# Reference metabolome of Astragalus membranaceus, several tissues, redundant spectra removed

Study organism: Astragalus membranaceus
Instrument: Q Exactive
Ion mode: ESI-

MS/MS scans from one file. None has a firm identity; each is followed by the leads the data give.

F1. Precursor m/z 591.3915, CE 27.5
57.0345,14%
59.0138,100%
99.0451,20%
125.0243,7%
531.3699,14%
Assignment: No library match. Tentative formulas, best first: C34H55O8- (77% of fragment height); C35H51N4O4- (77% of fragment height). Losses from the precursor: C2H4O2 to 531.3699. Low-mass fragments fit 125.0243 C6H5O3-, 99.0451 C5H7O2-, 59.0138 C2H3O2-, 57.0345 C3H5O-.

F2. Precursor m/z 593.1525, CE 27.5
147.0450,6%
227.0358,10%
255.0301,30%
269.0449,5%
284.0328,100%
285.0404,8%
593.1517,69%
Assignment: C27H29O15-; most likely C27H30O15 as [M-H]-. No structure assigned.
Structure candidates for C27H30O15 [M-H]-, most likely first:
  Kaempferol-7-O-neohesperidoside, CC1OC(OC2C(Oc3c(-c4ccc(O)cc4)oc4cc(O)cc(O)c4c3=O)OC(CO)C(O)C2O)C(O)C(O)C1O (0.12)
  Veronicastroside, CC1OC(OC2C(Oc3cc(O)c4c(=O)cc(-c5ccc(O)c(O)c5)oc4c3)OC(CO)C(O)C2O)C(O)C(O)C1O (0.04)
  other (0.84)
Peak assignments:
  593.1517 precursor
  285.0404 C15H9O6-
  284.0328 C15H8O6-•
  227.0358 C13H7O4-
  147.0450 C9H7O2-

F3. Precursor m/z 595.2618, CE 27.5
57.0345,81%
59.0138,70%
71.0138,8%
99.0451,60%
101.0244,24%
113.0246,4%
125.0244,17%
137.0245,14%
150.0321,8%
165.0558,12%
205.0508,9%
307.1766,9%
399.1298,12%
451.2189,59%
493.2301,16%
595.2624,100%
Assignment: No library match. Tentative formulas, best first: C26H43O15- (93% of fragment height). Under C26H43O15-: fragments: 493.2301 C22H37O12-, 451.2189 C20H35O11-, 307.1766 C14H27O7-, 205.0508 C11H9O4-, 165.0558 C9H9O3-, 137.0245 C7H5O3-, 125.0244 C6H5O3-, 113.0246 C5H5O3-, 101.0244 C4H5O3-, 99.0451 C5H7O2-, 71.0138 C3H3O2-, 59.0138 C2H3O2-, 57.0345 C3H5O-.
